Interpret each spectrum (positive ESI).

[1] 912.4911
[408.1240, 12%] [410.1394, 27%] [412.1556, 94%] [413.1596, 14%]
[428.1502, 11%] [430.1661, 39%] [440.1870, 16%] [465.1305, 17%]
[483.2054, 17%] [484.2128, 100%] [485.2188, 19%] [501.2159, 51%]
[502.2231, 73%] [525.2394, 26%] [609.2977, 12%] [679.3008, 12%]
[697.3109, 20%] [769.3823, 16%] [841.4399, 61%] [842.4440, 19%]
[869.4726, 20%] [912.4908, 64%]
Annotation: Not annotated. RT = 9.8 min

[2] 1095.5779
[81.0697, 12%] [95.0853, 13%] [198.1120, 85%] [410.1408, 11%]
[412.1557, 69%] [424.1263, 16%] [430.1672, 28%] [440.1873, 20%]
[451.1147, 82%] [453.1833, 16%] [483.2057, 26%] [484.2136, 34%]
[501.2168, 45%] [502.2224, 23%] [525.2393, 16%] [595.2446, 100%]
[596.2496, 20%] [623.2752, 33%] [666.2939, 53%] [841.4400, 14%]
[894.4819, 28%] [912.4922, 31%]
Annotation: Small ions: 95.0853 C7H11+, 81.0697 C6H9+. RT = 9.8 min

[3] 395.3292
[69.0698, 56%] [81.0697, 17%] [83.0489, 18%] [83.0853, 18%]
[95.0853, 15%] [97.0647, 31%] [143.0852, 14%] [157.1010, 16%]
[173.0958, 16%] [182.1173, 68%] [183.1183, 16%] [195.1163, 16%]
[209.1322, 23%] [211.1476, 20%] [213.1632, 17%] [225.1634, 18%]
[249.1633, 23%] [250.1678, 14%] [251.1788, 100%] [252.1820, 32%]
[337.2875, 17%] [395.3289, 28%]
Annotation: Tentative composition C28H43O+. This scan alone may not settle the call. (p = 0.88). RT = 9.8 min.
Chance of each structure for C28H42O [M+H]+: 0.26 CC(C)C(C)C=CC(C)C1CCC2C3C=CC4=CC(=O)CCC4(C)C3CCC12C; 0.08 CC(C)C(C)C=CC(C)C1CCC2C1CCC1C3(C)CCC(=O)C=C3C=CC21C; 0.66 none of these
Peaks: m/z 395.3289 C28H43O+ precursor; m/z 337.2875 C25H37+ loss of C3H6O; m/z 251.1788 C19H23+; m/z 225.1634 C17H21+; m/z 213.1632 C16H21+; m/z 211.1476 C16H19+; m/z 209.1322 C16H17+; m/z 195.1163 C15H15+; m/z 173.0958 C12H13O+; m/z 157.1010 C12H13+; m/z 143.0852 C11H11+; m/z 97.0647 C6H9O+; m/z 95.0853 C7H11+; m/z 83.0853 C6H11+; m/z 83.0489 C5H7O+; m/z 81.0697 C6H9+; m/z 69.0698 C5H9+

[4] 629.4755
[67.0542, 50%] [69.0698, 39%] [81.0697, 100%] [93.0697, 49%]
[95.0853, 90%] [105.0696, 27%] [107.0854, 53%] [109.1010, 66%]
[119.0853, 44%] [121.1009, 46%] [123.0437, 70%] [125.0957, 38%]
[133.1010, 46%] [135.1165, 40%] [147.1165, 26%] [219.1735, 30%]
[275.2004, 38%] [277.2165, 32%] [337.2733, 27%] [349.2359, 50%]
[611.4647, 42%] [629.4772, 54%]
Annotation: Composition C39H65O6+; not identified further. This scan alone may not settle the call. (p = 0.95). RT = 9.8 min.
Peaks: m/z 629.4772 C39H65O6+ precursor; m/z 611.4647 C39H63O5+ loss of H2O; m/z 349.2359 C21H33O4+; m/z 337.2733 C21H37O3+; m/z 277.2165 C18H29O2+; m/z 275.2004 C18H27O2+; m/z 219.1735 C15H23O+; m/z 147.1165 C11H15+; m/z 135.1165 C10H15+; m/z 133.1010 C10H13+; m/z 125.0957 C8H13O+; m/z 123.0437 C7H7O2+; m/z 121.1009 C9H13+; m/z 119.0853 C9H11+; m/z 109.1010 C8H13+; m/z 107.0854 C8H11+; m/z 105.0696 C8H9+; m/z 95.0853 C7H11+; m/z 93.0697 C7H9+; m/z 81.0697 C6H9+; m/z 69.0698 C5H9+; m/z 67.0542 C5H7+

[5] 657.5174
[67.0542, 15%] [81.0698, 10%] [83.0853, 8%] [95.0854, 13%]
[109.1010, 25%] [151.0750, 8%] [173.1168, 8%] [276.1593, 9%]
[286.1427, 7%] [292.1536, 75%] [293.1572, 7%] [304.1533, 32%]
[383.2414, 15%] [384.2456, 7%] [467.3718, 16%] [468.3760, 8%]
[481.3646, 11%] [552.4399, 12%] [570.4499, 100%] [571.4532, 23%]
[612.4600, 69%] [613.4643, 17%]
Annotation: Tentative formulas, best first: C40H69N2O5+ (score 0.43, explains 82%). Precursor loses C2H7N to 612.4600. Small ions: 173.1168 C9H17O3+, 109.1010 C8H13+, 95.0854 C7H11+, 83.0853 C6H11+, 81.0698 C6H9+, 67.0542 C5H7+. RT = 9.8 min

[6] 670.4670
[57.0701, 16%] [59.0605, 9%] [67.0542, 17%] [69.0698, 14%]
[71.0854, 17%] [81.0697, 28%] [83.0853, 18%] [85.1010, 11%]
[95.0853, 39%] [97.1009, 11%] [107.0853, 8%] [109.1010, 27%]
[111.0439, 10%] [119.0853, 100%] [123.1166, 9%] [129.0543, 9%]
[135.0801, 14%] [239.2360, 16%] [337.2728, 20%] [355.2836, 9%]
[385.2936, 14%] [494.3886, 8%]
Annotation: C40H64NO7+; most likely C40H60O7 as [M+NH4]+. No structure assigned. This scan alone may not settle the call. (p = 0.72). RT = 9.8 min.
Peaks: m/z 385.2936 C22H41O5+; m/z 355.2836 C21H39O4+; m/z 337.2728 C21H37O3+; m/z 239.2360 C16H31O+; m/z 135.0801 C9H11O+; m/z 129.0543 C6H9O3+; m/z 123.1166 C9H15+; m/z 119.0853 C9H11+; m/z 111.0439 C6H7O2+; m/z 109.1010 C8H13+; m/z 107.0853 C8H11+; m/z 97.1009 C7H13+; m/z 95.0853 C7H11+; m/z 85.1010 C6H13+; m/z 83.0853 C6H11+; m/z 81.0697 C6H9+; m/z 71.0854 C5H11+; m/z 69.0698 C5H9+; m/z 67.0542 C5H7+; m/z 57.0701 C4H9+

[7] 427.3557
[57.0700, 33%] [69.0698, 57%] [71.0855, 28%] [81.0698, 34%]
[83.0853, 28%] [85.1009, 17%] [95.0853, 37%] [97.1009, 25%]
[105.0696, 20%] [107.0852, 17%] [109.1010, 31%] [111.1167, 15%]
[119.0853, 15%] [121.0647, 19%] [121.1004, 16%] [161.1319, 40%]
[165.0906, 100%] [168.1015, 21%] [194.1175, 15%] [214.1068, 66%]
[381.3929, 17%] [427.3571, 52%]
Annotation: C29H47O2+; most likely C29H46O2 as [M+H]+. No structure assigned. (p = 0.79). RT = 9.8 min.
Chance of each structure for C29H46O2 [M+H]+: 0.32 Stigmast-4-ene-3,6-dione, CCC(CCC(C)C1CCC2C3CC(=O)C4=CC(=O)CCC4(C)C3CCC12C)C(C)C; 0.07 CCC(CCC(C)C1CCC2(C)C1CCC1C2CC(=O)C2=CC(=O)CCC21C)C(C)C; 0.05 CC(C)C(C)CCC(C)C1CCC2(C)C3CC(=O)C4CC(=O)CCC45CC35CCC12C (in silico); 0.03 Stigmast-5-ene-3,7-dione, CCC(CCC(C)C1CCC2C3C(=O)C=C4CC(=O)CCC4(C)C3CCC12C)C(C)C; 0.53 none of these
Peaks: m/z 427.3571 C29H47O2+ precursor; m/z 165.0906 C10H13O2+; m/z 161.1319 C12H17+; m/z 121.1004 C9H13+; m/z 121.0647 C8H9O+; m/z 119.0853 C9H11+; m/z 111.1167 C8H15+; m/z 109.1010 C8H13+; m/z 107.0852 C8H11+; m/z 105.0696 C8H9+; m/z 97.1009 C7H13+; m/z 95.0853 C7H11+; m/z 85.1009 C6H13+; m/z 83.0853 C6H11+; m/z 81.0698 C6H9+; m/z 71.0855 C5H11+; m/z 69.0698 C5H9+; m/z 57.0700 C4H9+

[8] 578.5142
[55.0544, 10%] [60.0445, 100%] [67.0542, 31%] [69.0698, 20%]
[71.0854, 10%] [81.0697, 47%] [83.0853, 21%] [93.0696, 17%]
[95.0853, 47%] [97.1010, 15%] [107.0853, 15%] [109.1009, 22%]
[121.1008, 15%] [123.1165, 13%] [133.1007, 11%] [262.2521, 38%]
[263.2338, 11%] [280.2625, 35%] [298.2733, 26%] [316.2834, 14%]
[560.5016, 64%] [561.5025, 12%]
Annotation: C36H68NO4+; most likely C36H67NO4 as [M+H]+. No structure assigned. (p = 0.78). RT = 9.8 min.
Peaks: m/z 560.5016 C36H66NO3+ loss of H2O; m/z 316.2834 C18H38NO3+; m/z 298.2733 C18H36NO2+; m/z 280.2625 C18H34NO+; m/z 262.2521 C18H32N+; m/z 133.1007 C10H13+; m/z 123.1165 C9H15+; m/z 121.1008 C9H13+; m/z 109.1009 C8H13+; m/z 107.0853 C8H11+; m/z 97.1010 C7H13+; m/z 95.0853 C7H11+; m/z 93.0696 C7H9+; m/z 83.0853 C6H11+; m/z 81.0697 C6H9+; m/z 71.0854 C5H11+; m/z 69.0698 C5H9+; m/z 67.0542 C5H7+; m/z 60.0445 C2H6NO+; m/z 55.0544 C4H7+

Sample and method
Sample origin: Alternaria
MS platform: Q Exactive
Preparation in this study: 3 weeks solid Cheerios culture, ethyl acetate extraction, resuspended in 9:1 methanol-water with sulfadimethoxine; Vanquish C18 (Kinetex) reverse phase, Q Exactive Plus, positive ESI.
Material: fungal culture extract
Method: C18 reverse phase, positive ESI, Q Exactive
Extract: ethyl acetate
Time: 3 weeks
Dataset: Chemical and Genetic Fungal Diversity
Tags: LCMS, ALTERNARIA
